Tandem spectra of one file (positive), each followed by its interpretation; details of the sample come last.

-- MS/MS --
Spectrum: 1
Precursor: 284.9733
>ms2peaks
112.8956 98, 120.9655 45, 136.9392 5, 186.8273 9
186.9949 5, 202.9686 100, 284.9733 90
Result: Reads as inorganic or metal-containing ion. Elutes at 0.4 min.

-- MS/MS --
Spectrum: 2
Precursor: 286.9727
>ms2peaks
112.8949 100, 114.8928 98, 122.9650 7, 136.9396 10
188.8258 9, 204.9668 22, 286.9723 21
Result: Reads as inorganic or metal-containing ion. Elutes at 0.4 min.

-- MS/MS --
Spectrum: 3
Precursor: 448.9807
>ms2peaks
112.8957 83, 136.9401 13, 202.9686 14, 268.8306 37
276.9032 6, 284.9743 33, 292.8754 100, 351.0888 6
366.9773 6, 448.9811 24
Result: Reads as inorganic or metal-containing ion. Elutes at 0.4 min.

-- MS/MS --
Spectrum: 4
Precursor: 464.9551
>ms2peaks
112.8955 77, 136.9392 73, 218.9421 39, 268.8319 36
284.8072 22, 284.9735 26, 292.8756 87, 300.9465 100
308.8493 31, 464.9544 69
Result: Reads as inorganic or metal-containing ion. Elutes at 0.4 min.

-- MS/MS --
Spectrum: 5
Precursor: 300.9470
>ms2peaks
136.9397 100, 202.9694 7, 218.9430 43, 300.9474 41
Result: Reads as inorganic or metal-containing ion. Elutes at 0.4 min.

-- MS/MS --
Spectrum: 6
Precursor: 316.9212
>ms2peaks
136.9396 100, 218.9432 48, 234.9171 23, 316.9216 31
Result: Reads as salt cluster ion (C4H9O8PNaK2+). Elutes at 0.4 min.

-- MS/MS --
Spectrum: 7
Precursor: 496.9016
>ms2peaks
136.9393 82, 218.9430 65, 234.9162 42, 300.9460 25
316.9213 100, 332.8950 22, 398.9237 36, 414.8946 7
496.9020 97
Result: Reads as inorganic or metal-containing ion. Elutes at 0.4 min.

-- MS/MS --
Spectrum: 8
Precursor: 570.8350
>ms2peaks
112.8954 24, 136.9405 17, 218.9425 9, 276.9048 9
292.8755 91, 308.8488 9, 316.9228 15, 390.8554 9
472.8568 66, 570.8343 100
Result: Reads as inorganic or metal-containing ion. Elutes at 0.4 min.

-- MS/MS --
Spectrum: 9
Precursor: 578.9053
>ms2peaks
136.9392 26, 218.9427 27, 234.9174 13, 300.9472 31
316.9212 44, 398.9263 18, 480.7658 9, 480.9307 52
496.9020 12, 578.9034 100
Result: Reads as inorganic or metal-containing ion. Elutes at 0.4 min.

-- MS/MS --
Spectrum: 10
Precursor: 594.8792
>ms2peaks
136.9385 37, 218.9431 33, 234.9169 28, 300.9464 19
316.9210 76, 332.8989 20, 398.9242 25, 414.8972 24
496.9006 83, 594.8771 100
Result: Reads as inorganic or metal-containing ion. Elutes at 0.5 min.

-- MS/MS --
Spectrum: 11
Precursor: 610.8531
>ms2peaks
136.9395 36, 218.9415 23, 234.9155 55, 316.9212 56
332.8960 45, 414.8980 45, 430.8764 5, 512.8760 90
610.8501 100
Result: Reads as inorganic or metal-containing ion. Elutes at 0.5 min.

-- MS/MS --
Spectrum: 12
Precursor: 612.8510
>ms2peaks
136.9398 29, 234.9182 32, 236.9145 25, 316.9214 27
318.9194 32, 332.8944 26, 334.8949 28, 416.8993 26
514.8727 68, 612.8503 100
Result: Reads as inorganic or metal-containing ion. Elutes at 0.5 min.

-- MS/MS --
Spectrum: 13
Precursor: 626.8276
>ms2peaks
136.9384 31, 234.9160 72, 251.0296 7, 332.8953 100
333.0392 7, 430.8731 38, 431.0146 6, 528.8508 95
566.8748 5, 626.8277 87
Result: Reads as inorganic or metal-containing ion. Elutes at 0.5 min.

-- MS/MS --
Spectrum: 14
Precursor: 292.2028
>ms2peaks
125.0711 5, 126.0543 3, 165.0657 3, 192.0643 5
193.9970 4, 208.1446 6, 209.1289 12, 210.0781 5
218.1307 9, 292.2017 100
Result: Tentative composition C16H26N3O2+. Elutes at 0.5 min.
Ranked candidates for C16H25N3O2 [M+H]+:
- 0.21 Cc1cc(NC(=O)C(C)(C)C)ncc1NC(=O)C(C)(C)C
- 0.79 other

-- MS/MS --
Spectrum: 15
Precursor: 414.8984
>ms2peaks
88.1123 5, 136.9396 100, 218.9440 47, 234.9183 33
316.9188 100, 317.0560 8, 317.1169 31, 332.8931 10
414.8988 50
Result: Reads as inorganic or metal-containing ion. Elutes at 0.5 min.

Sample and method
Sample origin: Mus musculus
Sample metadata: strain: C57BL/6; treatment: high-fat diet, diet reversed to control; time: 24 weeks of age; material: sciatic nerve
Data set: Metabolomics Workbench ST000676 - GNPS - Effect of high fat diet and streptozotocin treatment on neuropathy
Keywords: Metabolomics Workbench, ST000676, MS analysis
